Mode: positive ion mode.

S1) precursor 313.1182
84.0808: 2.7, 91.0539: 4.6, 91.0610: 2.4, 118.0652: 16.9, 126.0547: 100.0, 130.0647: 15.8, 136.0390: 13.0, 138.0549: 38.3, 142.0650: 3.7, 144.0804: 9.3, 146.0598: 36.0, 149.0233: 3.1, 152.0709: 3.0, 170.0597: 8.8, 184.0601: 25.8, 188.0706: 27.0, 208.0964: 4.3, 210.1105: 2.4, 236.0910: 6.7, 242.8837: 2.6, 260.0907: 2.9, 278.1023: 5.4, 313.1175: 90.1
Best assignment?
[M+H]+ of C17H16N2O4; best candidate, uncertain: Calipyridone C, Cc1cc(O)cc(=O)n1C(Cc1c[nH]c2ccccc12)C(=O)O. (p = 0.53). tR 3.9 min.
Candidates for C17H16N2O4 [M+H]+, with the chance of each: Calipyridone C, Cc1cc(O)cc(=O)n1C(Cc1c[nH]c2ccccc12)C(=O)O (53%) | none of these (47%)
Peak formulas, by exact mass: m/z 313.1175 C17H17N2O4+ (precursor) | m/z 236.0910 C12H14NO4+ loss of C5H3N | m/z 208.0964 C11H14NO3+ loss of C6H3NO | m/z 188.0706 C11H10NO2+ loss of C6H7NO2 | m/z 184.0601 C8H10NO4+ loss of C9H7N | m/z 170.0597 C11H8NO+ loss of C6H9NO3 | m/z 146.0598 C9H8NO+ loss of C8H9NO3 | m/z 144.0804 C10H10N+ loss of C7H7NO4 | m/z 138.0549 C7H8NO2+ loss of C10H9NO2 | m/z 136.0390 C7H6NO2+ loss of C10H11NO2 | m/z 130.0647 C9H8N+ loss of C8H9NO4 | m/z 126.0547 C6H8NO2+ loss of C11H9NO2 | m/z 118.0652 C8H8N+ loss of C9H9NO4 | m/z 91.0539 C7H7+

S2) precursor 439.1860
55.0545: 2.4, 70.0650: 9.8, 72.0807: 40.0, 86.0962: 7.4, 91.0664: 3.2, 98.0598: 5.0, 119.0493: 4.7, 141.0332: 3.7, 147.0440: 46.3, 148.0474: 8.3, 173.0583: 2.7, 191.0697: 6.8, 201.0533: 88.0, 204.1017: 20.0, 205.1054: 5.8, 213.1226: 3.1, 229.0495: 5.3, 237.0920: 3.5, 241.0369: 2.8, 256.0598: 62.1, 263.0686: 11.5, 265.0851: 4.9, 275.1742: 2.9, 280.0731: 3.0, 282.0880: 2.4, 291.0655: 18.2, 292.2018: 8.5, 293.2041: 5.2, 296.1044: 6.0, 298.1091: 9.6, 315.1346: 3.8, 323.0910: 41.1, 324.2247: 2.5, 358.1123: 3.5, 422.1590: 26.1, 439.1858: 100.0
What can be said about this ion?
C24H27N2O6+; most likely C24H26N2O6 as [M+H]+. No structure assigned. This scan alone may not settle the call. (p = 0.77). tR 4.0 min.
Peak formulas, by exact mass: m/z 439.1858 C24H27N2O6+ (precursor) | m/z 422.1590 C24H24NO6+ loss of NH3 | m/z 323.0910 C19H15O5+ loss of C5H12N2O | m/z 315.1346 C17H19N2O4+ loss of C7H8O2 | m/z 291.0655 C18H11O4+ loss of C6H16N2O2 | m/z 265.0851 C17H13O3+ loss of C7H14N2O3 | m/z 256.0598 C14H10NO4+ loss of C10H17NO2 | m/z 229.0495 C13H9O4+ | m/z 204.1017 C12H14NO2+ | m/z 191.0697 C11H11O3+ | m/z 147.0440 C9H7O2+ | m/z 119.0493 C8H7O+ | m/z 98.0598 C5H8NO+ | m/z 86.0962 C5H12N+ | m/z 72.0807 C4H10N+ | m/z 70.0650 C4H8N+

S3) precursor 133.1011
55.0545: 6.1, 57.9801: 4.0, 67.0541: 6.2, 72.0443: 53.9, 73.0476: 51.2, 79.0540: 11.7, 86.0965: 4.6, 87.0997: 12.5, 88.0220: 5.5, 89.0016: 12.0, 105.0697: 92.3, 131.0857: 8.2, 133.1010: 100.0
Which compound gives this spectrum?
The ion is C10H13+. tR 4.0 min.

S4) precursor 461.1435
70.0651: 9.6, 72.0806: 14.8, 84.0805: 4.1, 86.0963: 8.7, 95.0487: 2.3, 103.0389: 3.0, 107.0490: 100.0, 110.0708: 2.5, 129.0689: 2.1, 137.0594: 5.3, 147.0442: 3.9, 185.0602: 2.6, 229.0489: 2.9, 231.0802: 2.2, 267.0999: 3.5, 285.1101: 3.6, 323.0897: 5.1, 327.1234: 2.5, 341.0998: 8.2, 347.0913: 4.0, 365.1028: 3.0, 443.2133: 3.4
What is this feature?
Tentative composition C23H25O10+. (p = 0.51). tR 3.9 min.
Peak formulas, by exact mass: m/z 347.0913 C21H15O5+ loss of C2H10O5 | m/z 323.0897 C19H15O5+ loss of C4H10O5 | m/z 137.0594 C8H9O2+ | m/z 107.0490 C7H7O+

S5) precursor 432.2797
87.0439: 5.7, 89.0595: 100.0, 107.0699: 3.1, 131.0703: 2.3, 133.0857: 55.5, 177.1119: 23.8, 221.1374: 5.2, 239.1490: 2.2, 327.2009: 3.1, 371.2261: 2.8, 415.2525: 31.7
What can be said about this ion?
Likely Nonaethylene glycol, OCCOCCOCCOCCOCCOCCOCCOCCOCCO (C18H38O10, [M+NH4]+). Likely class: Organooxygen compounds. (p = 0.88). tR 4.0 min.
Candidates for C18H38O10 [M+NH4]+, with the chance of each: Nonaethylene glycol, OCCOCCOCCOCCOCCOCCOCCOCCOCCO (88%) | none of these (12%)
Peak formulas, by exact mass: m/z 415.2525 C18H39O10+ loss of NH3 | m/z 221.1374 C10H21O5+ (piece *CCOCCOCCOCCOCCO) | m/z 177.1119 C8H17O4+ (piece *CCOCCOCCOCCO) | m/z 133.0857 C6H13O3+ (piece *CCOCCOCCO) | m/z 89.0595 C4H9O2+ (piece *CCOCCO) | m/z 87.0439 C4H7O2+

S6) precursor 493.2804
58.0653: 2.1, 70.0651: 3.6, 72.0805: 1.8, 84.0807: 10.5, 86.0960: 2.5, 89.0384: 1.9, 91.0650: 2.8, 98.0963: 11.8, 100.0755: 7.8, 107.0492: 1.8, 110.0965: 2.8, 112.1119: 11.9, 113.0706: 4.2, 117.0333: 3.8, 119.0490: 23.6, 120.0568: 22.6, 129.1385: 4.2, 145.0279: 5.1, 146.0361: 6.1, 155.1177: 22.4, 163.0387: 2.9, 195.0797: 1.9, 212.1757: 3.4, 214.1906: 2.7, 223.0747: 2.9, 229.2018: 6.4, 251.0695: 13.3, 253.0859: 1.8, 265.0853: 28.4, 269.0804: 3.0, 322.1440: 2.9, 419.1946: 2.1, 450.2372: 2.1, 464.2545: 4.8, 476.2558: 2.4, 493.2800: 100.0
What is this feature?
C28H37N4O4+; most likely C28H36N4O4 as [M+H]+. No structure assigned. (p = 0.77). tR 3.9 min.
Candidates for C28H36N4O4 [M+H]+, with the chance of each: O=C1C2c3cc(ccc3OC2c2ccc(O)cc2)C2CC(O)=NCCCN1CCCCNCCCN2 (24%) | O=C1CC2NCCCNCCCCN(CCCN1)C(=O)C=Cc1ccc(O)c(c1)Oc1ccc2cc1 (20%) | O=C1CC2NCCCNCCCCN(CCCN1)C(=O)C1c3c(cccc32)OC1c1ccc(O)cc1 (6%) | O=C1CC2NCCCCNCCCN(CCCN1)C(=O)C1c3cc2ccc3OC1c1ccc(O)cc1 (3%) | none of these (47%)
Peak formulas, by exact mass: m/z 493.2800 C28H37N4O4+ (precursor) | m/z 464.2545 C27H34N3O4+ loss of CH3N | m/z 450.2372 C26H32N3O4+ loss of C2H5N | m/z 419.1946 C25H27N2O4+ loss of C3H10N2 | m/z 322.1440 C20H20NO3+ loss of C8H17N3O | m/z 269.0804 C16H13O4+ | m/z 265.0853 C17H13O3+ | m/z 253.0859 C16H13O3+ | m/z 251.0695 C16H11O3+ | m/z 229.2018 C11H25N4O+ | m/z 223.0747 C15H11O2+ | m/z 214.1906 C11H24N3O+ | m/z 212.1757 C11H22N3O+ | m/z 195.0797 C14H11O+ | m/z 163.0387 C9H7O3+ | m/z 155.1177 C8H15N2O+ | m/z 146.0361 C9H6O2+• | m/z 145.0279 C9H5O2+ | m/z 129.1385 C7H17N2+ | m/z 120.0568 C8H8O+• | m/z 119.0490 C8H7O+ | m/z 117.0333 C8H5O+ | m/z 113.0706 C5H9N2O+ | m/z 112.1119 C7H14N+ | m/z 110.0965 C7H12N+ | m/z 107.0492 C7H7O+ | m/z 100.0755 C5H10NO+ | m/z 98.0963 C6H12N+ | m/z 89.0384 C7H5+ | m/z 86.0960 C5H12N+ | m/z 84.0807 C5H10N+ | m/z 72.0805 C4H10N+ | m/z 70.0651 C4H8N+ | m/z 58.0653 C3H8N+

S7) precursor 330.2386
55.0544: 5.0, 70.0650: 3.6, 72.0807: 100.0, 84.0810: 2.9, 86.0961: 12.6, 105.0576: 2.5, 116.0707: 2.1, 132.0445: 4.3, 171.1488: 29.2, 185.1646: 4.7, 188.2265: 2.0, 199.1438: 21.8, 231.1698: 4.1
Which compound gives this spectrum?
C16H32N3O4+; most likely C16H31N3O4 as [M+H]+. No structure assigned. (p = 0.99). tR 3.9 min.
Candidates for C16H31N3O4 [M+H]+, with the chance of each: Val-Val-Leu, CC(C)CC(NC(=O)C(NC(=O)C(N)C(C)C)C(C)C)C(=O)O (29%) | Val-Val-Ile, CCC(C)C(NC(=O)C(NC(=O)C(N)C(C)C)C(C)C)C(=O)O (18%) | none of these (53%)
Peak formulas, by exact mass: m/z 231.1698 C11H23N2O3+ loss of C5H9NO | m/z 199.1438 C10H19N2O2+ loss of C6H13NO2 | m/z 185.1646 C10H21N2O+ loss of C6H11NO3 | m/z 171.1488 C9H19N2O+ loss of C7H13NO3 | m/z 132.0445 C8H6NO+ loss of C8H26N2O3 | m/z 86.0961 C5H12N+ | m/z 72.0807 C4H10N+ | m/z 55.0544 C4H7+

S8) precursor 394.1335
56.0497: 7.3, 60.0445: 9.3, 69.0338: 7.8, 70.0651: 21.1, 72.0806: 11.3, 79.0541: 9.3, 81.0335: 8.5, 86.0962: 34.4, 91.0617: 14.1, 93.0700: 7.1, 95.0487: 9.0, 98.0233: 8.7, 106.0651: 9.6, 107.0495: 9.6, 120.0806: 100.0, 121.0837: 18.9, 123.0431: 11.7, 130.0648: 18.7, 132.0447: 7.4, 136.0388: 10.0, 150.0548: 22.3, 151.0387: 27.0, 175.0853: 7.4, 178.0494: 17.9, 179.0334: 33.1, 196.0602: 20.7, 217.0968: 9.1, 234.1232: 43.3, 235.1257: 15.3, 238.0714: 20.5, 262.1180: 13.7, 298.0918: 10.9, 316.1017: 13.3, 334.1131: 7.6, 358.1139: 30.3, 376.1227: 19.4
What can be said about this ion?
Tentative composition C15H24NO11+. This scan alone may not settle the call. (p = 0.74). tR 4.1 min.
Peak formulas, by exact mass: m/z 376.1227 C15H22NO10+ loss of H2O | m/z 358.1139 C15H20NO9+ loss of 2 H2O | m/z 334.1131 C13H20NO9+ loss of C2H4O2 | m/z 316.1017 C13H18NO8+ loss of C2H6O3 | m/z 298.0918 C13H16NO7+ loss of C2H8O4 | m/z 196.0602 C9H10NO4+ loss of C6H14O7 | m/z 179.0334 C9H7O4+ | m/z 178.0494 C9H8NO3+ | m/z 151.0387 C8H7O3+ | m/z 150.0548 C8H8NO2+ | m/z 136.0388 C7H6NO2+ | m/z 132.0447 C8H6NO+ | m/z 130.0648 C9H8N+ | m/z 123.0431 C7H7O2+ | m/z 120.0806 C8H10N+ | m/z 107.0495 C7H7O+ | m/z 106.0651 C7H8N+ | m/z 98.0233 C4H4NO2+ | m/z 95.0487 C6H7O+ | m/z 93.0700 C7H9+ | m/z 86.0962 C5H12N+ | m/z 81.0335 C5H5O+ | m/z 79.0541 C6H7+ | m/z 72.0806 C4H10N+ | m/z 70.0651 C4H8N+ | m/z 69.0338 C4H5O+ | m/z 60.0445 C2H6NO+ | m/z 56.0497 C3H6N+

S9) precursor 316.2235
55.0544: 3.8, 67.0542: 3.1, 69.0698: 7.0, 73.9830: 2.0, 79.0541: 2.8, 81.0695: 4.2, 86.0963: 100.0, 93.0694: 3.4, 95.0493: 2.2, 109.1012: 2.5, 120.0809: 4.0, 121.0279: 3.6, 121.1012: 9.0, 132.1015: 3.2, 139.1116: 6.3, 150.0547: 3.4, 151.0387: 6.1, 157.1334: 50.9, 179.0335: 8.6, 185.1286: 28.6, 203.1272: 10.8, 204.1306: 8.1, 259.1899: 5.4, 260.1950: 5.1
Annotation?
C15H30N3O4+; most likely C15H29N3O4 as [M+H]+. No structure assigned. (p = 0.81). tR 4.1 min.
Peak formulas, by exact mass: m/z 259.1899 C14H27O4+ loss of CH3N3 | m/z 203.1272 C10H19O4+ loss of C5H11N3 | m/z 185.1286 C9H17N2O2+ loss of C6H13NO2 | m/z 157.1334 C8H17N2O+ loss of C7H13NO3 | m/z 151.0387 C8H7O3+ loss of C7H23N3O | m/z 139.1116 C9H15O+ loss of C6H15N3O3 | m/z 121.1012 C9H13+ loss of C6H17N3O4 | m/z 120.0809 C8H10N+ loss of C7H20N2O4 | m/z 86.0963 C5H12N+ | m/z 81.0695 C6H9+ | m/z 69.0698 C5H9+

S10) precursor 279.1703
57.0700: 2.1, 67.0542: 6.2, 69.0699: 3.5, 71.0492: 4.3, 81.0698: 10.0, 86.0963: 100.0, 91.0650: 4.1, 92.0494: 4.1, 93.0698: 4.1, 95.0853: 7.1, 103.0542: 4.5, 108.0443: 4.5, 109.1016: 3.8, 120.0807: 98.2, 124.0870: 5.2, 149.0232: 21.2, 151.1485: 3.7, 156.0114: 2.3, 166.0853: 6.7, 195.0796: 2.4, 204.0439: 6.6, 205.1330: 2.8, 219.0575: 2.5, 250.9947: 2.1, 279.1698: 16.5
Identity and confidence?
Tentatively H-Ile-Phe, CCC(C)C(N)C(=O)NC(Cc1ccccc1)C(=O)O or a related isomer (C15H22N2O3, [M+H]+). Likely class: Carboxylic acids and derivatives. (p = 0.62). tR 4.1 min.
Candidates for C15H22N2O3 [M+H]+, with the chance of each: H-Leu-Phe-OH, CC(C)CC(N)C(=O)NC(Cc1ccccc1)C(=O)O (12%) | H-Phe-Leu-OH, CC(C)CC(NC(=O)C(N)Cc1ccccc1)C(=O)O (6%) | H-Ile-Phe, CCC(C)C(N)C(=O)NC(Cc1ccccc1)C(=O)O (5%) | Phenylalanylisoleucine, CCC(C)C(NC(=O)C(N)Cc1ccccc1)C(=O)O (3%) | none of these (74%)
Peak formulas, by exact mass: m/z 279.1698 C15H23N2O3+ (precursor) | m/z 166.0853 C9H12NO2+ loss of C6H11NO | m/z 149.0232 C8H5O3+ loss of C7H18N2 | m/z 120.0807 C8H10N+ loss of C7H13NO3 | m/z 108.0443 C6H6NO+ loss of C9H17NO2 | m/z 103.0542 C8H7+ loss of C7H16N2O3 | m/z 95.0853 C7H11+ loss of C8H12N2O3 | m/z 93.0698 C7H9+ loss of C8H14N2O3 | m/z 92.0494 C6H6N+ loss of C9H17NO3 | m/z 86.0963 C5H12N+ loss of C10H11NO3 | m/z 81.0698 C6H9+ loss of C9H14N2O3 | m/z 71.0492 C4H7O+ | m/z 67.0542 C5H7+

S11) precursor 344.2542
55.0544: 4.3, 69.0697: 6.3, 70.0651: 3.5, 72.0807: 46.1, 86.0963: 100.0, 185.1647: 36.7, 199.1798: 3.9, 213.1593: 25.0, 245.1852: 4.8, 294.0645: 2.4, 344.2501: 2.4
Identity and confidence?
Tentatively Val-Leu-Ile, CCC(C)C(NC(=O)C(CC(C)C)NC(=O)C(N)C(C)C)C(=O)O or a related isomer (C17H33N3O4, [M+H]+). Likely class: Polypeptides. (p = 0.52). tR 4.1 min.
Candidates for C17H33N3O4 [M+H]+, with the chance of each: Val-Ile-Ile, CCC(C)C(NC(=O)C(NC(=O)C(N)C(C)C)C(C)CC)C(=O)O (6%) | Val-Ile-Leu, CCC(C)C(NC(=O)C(N)C(C)C)C(=O)NC(CC(C)C)C(=O)O (4%) | Val-Leu-Ile, CCC(C)C(NC(=O)C(CC(C)C)NC(=O)C(N)C(C)C)C(=O)O (3%) | none of these (87%)
Peak formulas, by exact mass: m/z 344.2501 C17H34N3O4+ (precursor) | m/z 245.1852 C12H25N2O3+ loss of C5H9NO | m/z 213.1593 C11H21N2O2+ loss of C6H13NO2 | m/z 185.1647 C10H21N2O+ loss of C7H13NO3 | m/z 86.0963 C5H12N+ | m/z 72.0807 C4H10N+ | m/z 69.0697 C5H9+ | m/z 55.0544 C4H7+

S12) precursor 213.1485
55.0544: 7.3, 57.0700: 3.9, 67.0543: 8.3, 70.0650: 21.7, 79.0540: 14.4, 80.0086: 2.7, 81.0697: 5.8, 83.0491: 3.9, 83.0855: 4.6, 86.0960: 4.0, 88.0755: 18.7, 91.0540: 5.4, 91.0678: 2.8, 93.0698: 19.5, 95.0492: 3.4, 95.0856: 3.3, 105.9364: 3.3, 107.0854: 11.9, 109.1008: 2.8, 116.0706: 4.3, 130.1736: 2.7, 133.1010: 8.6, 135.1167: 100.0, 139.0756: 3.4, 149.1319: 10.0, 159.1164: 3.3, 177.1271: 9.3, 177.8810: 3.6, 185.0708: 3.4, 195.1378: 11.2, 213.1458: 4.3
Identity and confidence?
Losses from the precursor: H2O to 195.1378, CH2O2 + H2O to 149.1319. Fragments with one fitting formula: 149.1319 C11H17+, 135.1167 C10H15+, 107.0854 C8H11+, 93.0698 C7H9+, 81.0697 C6H9+, 79.0540 C6H7+, 67.0543 C5H7+, 55.0544 C4H7+. Formula: undetermined. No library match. tR 4.1 min.

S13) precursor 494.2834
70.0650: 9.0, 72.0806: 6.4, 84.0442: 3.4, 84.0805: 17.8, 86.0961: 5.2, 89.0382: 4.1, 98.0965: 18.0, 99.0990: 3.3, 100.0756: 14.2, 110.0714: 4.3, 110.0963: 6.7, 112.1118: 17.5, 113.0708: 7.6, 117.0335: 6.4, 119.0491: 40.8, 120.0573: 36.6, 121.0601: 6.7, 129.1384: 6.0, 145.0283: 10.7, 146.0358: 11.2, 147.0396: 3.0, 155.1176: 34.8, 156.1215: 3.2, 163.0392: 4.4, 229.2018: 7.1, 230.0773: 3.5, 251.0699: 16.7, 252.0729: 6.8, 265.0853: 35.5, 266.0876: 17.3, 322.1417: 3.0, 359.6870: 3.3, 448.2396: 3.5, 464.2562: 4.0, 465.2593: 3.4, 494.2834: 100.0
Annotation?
Tentative composition C28H37N4O4+. The selected precursor is its M+1 isotope peak. (p = 0.73). tR 3.8 min.

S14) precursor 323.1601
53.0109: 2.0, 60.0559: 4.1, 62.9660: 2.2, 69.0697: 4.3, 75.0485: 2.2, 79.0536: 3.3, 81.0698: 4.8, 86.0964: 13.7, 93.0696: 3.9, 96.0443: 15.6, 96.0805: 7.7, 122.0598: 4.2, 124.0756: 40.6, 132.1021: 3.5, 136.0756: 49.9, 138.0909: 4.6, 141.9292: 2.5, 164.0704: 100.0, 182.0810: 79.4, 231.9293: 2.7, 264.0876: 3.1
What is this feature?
Fragments with one fitting formula: 136.0756 C8H10NO+, 124.0756 C7H10NO+, 96.0805 C6H10N+, 96.0443 C5H6NO+, 86.0964 C5H12N+. Formula candidates: C16H23N2O5+ (85% of fragment height). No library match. tR 4.1 min.

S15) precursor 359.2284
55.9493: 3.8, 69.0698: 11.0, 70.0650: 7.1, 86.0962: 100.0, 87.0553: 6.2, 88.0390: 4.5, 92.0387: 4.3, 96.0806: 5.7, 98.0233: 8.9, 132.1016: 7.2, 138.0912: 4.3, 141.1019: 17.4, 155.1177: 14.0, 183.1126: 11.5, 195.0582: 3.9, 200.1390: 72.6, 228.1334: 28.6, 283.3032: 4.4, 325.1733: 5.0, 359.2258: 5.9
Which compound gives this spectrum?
Tentatively Asn-Leu-Ile, CCC(C)C(NC(=O)C(CC(C)C)NC(=O)C(N)CC(N)=O)C(=O)O or a related isomer (C16H30N4O5, [M+H]+). Likely class: Polypeptides. (p = 0.52). tR 4.0 min.
Peak formulas, by exact mass: m/z 359.2258 C16H31N4O5+ (precursor) | m/z 228.1334 C10H18N3O3+ loss of C6H13NO2 | m/z 200.1390 C9H18N3O2+ loss of C7H13NO3 | m/z 183.1126 C9H15N2O2+ loss of C7H16N2O3 | m/z 155.1177 C8H15N2O+ | m/z 141.1019 C7H13N2O+ | m/z 138.0912 C8H12NO+ | m/z 132.1016 C6H14NO2+ | m/z 98.0233 C4H4NO2+ | m/z 96.0806 C6H10N+ | m/z 88.0390 C3H6NO2+ | m/z 87.0553 C3H7N2O+ | m/z 86.0962 C5H12N+ | m/z 70.0650 C4H8N+ | m/z 69.0698 C5H9+

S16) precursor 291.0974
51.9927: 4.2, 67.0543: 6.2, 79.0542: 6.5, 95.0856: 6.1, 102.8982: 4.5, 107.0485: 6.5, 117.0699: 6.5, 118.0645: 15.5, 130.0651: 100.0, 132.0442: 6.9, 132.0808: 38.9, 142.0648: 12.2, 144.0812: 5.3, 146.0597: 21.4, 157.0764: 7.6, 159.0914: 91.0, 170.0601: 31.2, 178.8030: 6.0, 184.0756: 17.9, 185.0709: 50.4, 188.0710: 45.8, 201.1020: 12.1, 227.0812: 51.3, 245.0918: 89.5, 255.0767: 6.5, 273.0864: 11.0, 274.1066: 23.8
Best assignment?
[M+H]+ of C14H14N2O5; best candidate, uncertain: Malonyltryptophan, O=C(O)CC(=O)NC(Cc1c[nH]c2ccccc12)C(=O)O. Likely class: Carboxylic acids and derivatives. (p = 0.67). tR 4.1 min.
Candidates for C14H14N2O5 [M+H]+, with the chance of each: Malonyltryptophan, O=C(O)CC(=O)NC(Cc1c[nH]c2ccccc12)C(=O)O (67%) | none of these (33%)
Peak formulas, by exact mass: m/z 273.0864 C14H13N2O4+ loss of H2O | m/z 255.0767 C14H11N2O3+ loss of 2 H2O | m/z 245.0918 C13H13N2O3+ loss of CH2O2 | m/z 227.0812 C13H11N2O2+ loss of CH2O2 + H2O | m/z 201.1020 C12H13N2O+ loss of C2H2O4 | m/z 188.0710 C11H10NO2+ loss of C3H5NO3 | m/z 185.0709 C11H9N2O+ loss of C3H6O4 | m/z 184.0756 C12H10NO+ loss of C2H5NO4 | m/z 170.0601 C11H8NO+ loss of C3H7NO4 | m/z 159.0914 C10H11N2+ loss of C4H4O5 | m/z 157.0764 C10H9N2+ loss of C4H6O5 | m/z 146.0597 C9H8NO+ loss of C5H7NO4 | m/z 144.0812 C10H10N+ loss of C4H5NO5 | m/z 142.0648 C10H8N+ loss of C4H7NO5 | m/z 132.0808 C9H10N+ loss of C5H5NO5 | m/z 132.0442 C8H6NO+ loss of C6H9NO4 | m/z 130.0651 C9H8N+ loss of C5H7NO5 | m/z 118.0645 C8H8N+ loss of C6H7NO5 | m/z 117.0699 C9H9+ loss of C5H6N2O5 | m/z 107.0485 C7H7O+ loss of C7H8N2O4 | m/z 95.0856 C7H11+ loss of C7H4N2O5 | m/z 79.0542 C6H7+ | m/z 67.0543 C5H7+

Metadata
Organism: Mus musculus
Acquired on: Q Exactive
Study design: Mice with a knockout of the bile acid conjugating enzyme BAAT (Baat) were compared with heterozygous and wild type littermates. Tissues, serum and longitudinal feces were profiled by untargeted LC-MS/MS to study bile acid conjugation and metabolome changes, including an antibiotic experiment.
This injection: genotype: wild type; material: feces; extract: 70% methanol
Dataset: BAAT knockout mouse metabolome
Keywords: Mouse, bile acid, BAAT
Repository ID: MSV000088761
